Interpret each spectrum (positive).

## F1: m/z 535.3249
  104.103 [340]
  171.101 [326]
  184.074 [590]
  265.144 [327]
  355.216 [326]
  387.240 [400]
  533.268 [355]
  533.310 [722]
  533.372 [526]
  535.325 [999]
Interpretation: Unknown. tR 313 s.

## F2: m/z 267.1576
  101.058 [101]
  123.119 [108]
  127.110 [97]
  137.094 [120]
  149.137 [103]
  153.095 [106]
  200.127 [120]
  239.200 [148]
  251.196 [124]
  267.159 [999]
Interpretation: Tentative composition C15H23O4+. This spectrum alone may not be enough to confirm it. tR 317 s.

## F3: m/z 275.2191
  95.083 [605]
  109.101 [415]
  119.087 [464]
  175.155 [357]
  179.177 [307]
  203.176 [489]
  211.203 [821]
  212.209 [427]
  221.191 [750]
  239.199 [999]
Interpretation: Mass differences fit 2 H2O to 239.199, CH2O2 + H2O to 211.203. tR 317 s.

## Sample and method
Organism: Homo sapiens
MS platform: maXis
Material: house floor surface swab
Dataset: Amazon urbanization skin and environmental samples
Repository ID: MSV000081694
